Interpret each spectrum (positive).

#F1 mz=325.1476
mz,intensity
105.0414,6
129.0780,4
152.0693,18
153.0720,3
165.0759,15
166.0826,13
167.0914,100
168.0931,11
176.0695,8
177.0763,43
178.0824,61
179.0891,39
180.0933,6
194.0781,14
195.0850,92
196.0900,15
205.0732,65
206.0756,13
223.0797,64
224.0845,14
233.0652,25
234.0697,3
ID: Tentative composition C20H21O4+. A better scan would help confirm this. Some main peaks are unassigned, so the spectrum may be mixed. Eluted at 7.0 min.

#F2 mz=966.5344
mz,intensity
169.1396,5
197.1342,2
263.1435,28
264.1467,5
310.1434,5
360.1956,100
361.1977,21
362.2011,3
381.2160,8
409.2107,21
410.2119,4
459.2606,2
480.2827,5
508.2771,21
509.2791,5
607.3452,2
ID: Tentative composition C48H72N9O12+. A better scan would help confirm this. Eluted at 4.1 min.

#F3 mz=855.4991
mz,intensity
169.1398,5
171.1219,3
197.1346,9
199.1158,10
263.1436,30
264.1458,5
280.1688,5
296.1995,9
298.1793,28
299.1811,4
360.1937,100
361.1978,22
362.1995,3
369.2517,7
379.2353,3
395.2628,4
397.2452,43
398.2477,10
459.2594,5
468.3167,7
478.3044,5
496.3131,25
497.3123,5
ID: Tentative composition C43H67N8O10+. A better scan would help confirm this. Eluted at 3.8 min.
Structure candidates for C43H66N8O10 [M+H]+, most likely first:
CC(C)C(NC(=O)C(NC(=O)C1CCCN1C(=O)C(N)C(C)O)C(C)C)C(=O)NC(C(=O)N1CCCC1C(=O)N1CCCC1C(=O)NC(Cc1ccccc1)C(=O)O)C(C)C (0.10)
something else (0.90)

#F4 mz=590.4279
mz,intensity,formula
121.0740,5,
133.0911,11,
165.0958,18,
177.1208,6,
209.1229,12,
221.1445,7,
247.2095,100,C17H27O+
248.2145,13,
273.2252,6,C19H29O+
291.2358,68,C19H31O2+
292.2417,14,
ID: Tentatively CCCCCCCCCc1ccc(OCCOCCOCCOCCOCCOCCOCCOCCO)cc1 (C31H56O9, [M+NH4]+). Eluted at 7.7 min.
Structure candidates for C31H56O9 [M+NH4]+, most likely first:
CCCCCCCCCc1ccc(OCCOCCOCCOCCOCCOCCOCCOCCO)cc1 (0.64)
CCCCC(CCCC)c1ccc(OCCOCCOCCOCCOCCOCCOCCOCCO)cc1 (0.03)
something else (0.33)

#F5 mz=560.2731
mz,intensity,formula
120.0882,5,
129.1071,3,
130.0576,3,
141.1089,8,
169.1049,14,
171.0889,4,
217.1371,9,C13H17N2O+
226.1314,4,
244.1363,5,C15H18NO2+
245.1202,100,C15H17O3+
246.1217,11,
298.1554,4,
316.1671,4,
392.1872,4,
ID: Likely CC(N)C(=O)N1CCCC1C(=O)NC(Cc1ccccc1)C(=O)N1CCCC1C(=O)NC(CCC(=O)O)C(=O)O or a close isomer (C27H37N5O8, [M+H]+). A better scan would help confirm this. Eluted at 2.7 min.
Structure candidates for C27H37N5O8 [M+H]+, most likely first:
CC(N)C(=O)N1CCCC1C(=O)NC(Cc1ccccc1)C(=O)N1CCCC1C(=O)NC(CCC(=O)O)C(=O)O (0.72)
something else (0.28)

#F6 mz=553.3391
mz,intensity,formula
130.0596,2,
147.0838,10,
169.1398,3,
183.1564,10,
197.1347,2,
211.1499,19,C16H19+
212.1513,3,
227.1084,7,
244.1354,100,C15H18NO2+
245.1359,15,
292.2076,3,
310.2179,4,
343.1999,3,
553.3351,2,C26H45N6O7+ precursor
ID: Tentative composition C26H45N6O7+. Eluted at 2.5 min.
Structure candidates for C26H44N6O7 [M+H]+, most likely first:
CC(C)CC(N)C(=O)N1CCCC1C(=O)NC(C(=O)N1CCCC1C(=O)NC(CCC(N)=O)C(=O)O)C(C)C (0.22)
something else (0.78)

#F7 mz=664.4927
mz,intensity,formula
95.0935,5,
268.2694,9,
299.2615,13,C18H35O3+
521.4547,9,
522.4573,6,C32H60NO4+ loss of C3H11O4P
523.4714,100,C33H63O4+ loss of C2H8NO4P
524.4760,34,
525.4810,7,
ID: Tentative composition C35H71NO8P+. A better scan would help confirm this. Eluted at 9.9 min.

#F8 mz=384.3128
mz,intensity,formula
124.1203,11,
152.1125,12,
170.1234,23,
195.0839,5,
198.1205,7,
216.1279,4,
223.0797,12,
251.0723,8,
284.2566,5,
338.3091,100,C21H40NO2+ loss of CH2O2
339.3132,31,
340.3135,4,
384.3179,8,
ID: Tentative composition C22H42NO4+. Eluted at 6.9 min.

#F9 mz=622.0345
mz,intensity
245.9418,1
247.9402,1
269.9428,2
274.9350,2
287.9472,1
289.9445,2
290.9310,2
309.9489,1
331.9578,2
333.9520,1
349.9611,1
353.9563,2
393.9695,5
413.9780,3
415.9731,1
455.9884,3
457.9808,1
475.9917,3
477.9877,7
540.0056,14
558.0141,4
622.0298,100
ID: Likely inorganic or metal-containing ion. A better scan would help confirm this. Eluted at 10.6 min.

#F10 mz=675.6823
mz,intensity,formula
97.1025,3,
142.1307,2,
149.1396,4,
177.1679,3,
191.1864,3,
198.1915,2,
205.2003,2,
212.2072,3,
219.2165,3,
226.2235,5,
233.2310,2,
240.2402,5,
247.2450,2,
254.2539,7,
268.2668,4,
282.2848,5,
296.3043,2,
303.3092,21,C22H39+
304.3119,5,
321.3183,31,C22H41O+
322.3254,7,
338.3447,100,C22H44NO+
339.3475,19,
340.3512,3,
535.4716,5,
537.4880,11,
538.4904,2,
ID: Tentatively the lipid FA 22:1 amide (C22H43NO, [2M+H]+). Another ion of the same compound would help confirm this. Eluted at 10.6 min.

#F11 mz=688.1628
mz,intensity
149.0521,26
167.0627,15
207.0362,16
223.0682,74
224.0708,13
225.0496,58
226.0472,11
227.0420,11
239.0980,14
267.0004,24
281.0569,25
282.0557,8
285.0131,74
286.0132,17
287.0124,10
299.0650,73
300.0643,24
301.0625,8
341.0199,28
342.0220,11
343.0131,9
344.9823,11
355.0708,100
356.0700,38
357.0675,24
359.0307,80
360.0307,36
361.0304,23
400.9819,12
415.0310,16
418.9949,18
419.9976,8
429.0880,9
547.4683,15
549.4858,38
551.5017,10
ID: Likely siloxane background ion. Eluted at 10.7 min.

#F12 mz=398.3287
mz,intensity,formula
98.0667,4,
128.0792,3,
138.1339,11,
144.0712,2,
156.0697,4,
166.1296,5,
184.1379,21,
185.1404,4,
212.1323,4,
230.1423,4,C11H20NO4+ loss of C12H24
284.2627,2,
352.3236,100,C22H42NO2+ loss of CH2O2
353.3280,23,
354.3310,3,
398.3268,14,C23H44NO4+ precursor
ID: Tentative composition C23H44NO4+. Eluted at 7.3 min.

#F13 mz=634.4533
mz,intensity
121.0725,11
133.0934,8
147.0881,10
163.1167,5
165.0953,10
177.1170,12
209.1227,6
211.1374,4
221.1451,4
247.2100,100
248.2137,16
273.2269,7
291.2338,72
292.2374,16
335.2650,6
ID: Ion formula C33H64NO10+; adduct and structure open. A better scan would help confirm this. Eluted at 7.6 min.

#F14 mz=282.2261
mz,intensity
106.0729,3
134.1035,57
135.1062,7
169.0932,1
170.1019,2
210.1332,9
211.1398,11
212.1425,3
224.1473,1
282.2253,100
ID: Tentative composition C17H32NS+. Eluted at 9.2 min.

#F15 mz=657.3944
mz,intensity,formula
169.1401,3,
171.1554,9,
195.1173,3,
197.1351,4,
199.1511,15,C15H19+
263.1438,66,C19H19O+
264.1468,12,
296.2002,3,
360.1939,100,
361.1975,27,
362.2000,3,
459.2605,2,
ID: Likely CC(C)C(N)C(=O)NC(C(=O)NC(C(=O)N1CCCC1C(=O)N1CCCC1C(=O)NC(Cc1ccccc1)C(=O)O)C(C)C)C(C)C or a close isomer (C34H52N6O7, [M+H]+). Eluted at 3.6 min.
Structure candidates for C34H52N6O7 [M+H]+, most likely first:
CC(C)C(N)C(=O)NC(C(=O)NC(C(=O)N1CCCC1C(=O)N1CCCC1C(=O)NC(Cc1ccccc1)C(=O)O)C(C)C)C(C)C (0.76)
something else (0.24)

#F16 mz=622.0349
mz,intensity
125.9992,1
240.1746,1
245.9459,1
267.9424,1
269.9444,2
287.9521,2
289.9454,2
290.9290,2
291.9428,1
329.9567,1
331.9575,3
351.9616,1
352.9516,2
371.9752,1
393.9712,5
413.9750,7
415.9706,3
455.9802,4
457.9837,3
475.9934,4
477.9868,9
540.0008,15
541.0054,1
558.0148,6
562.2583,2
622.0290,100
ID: Likely inorganic or metal-containing ion. A better scan would help confirm this. Eluted at 6.1 min.

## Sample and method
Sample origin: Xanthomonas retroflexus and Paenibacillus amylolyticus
Instrument: microTOF LC
Extract: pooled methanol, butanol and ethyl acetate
Treatment: co-culture interaction zone
Time: 24 h
Medium: 50% tryptic soy agar
Study: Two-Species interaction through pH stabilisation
Keywords: Metabolomics, Bacteria
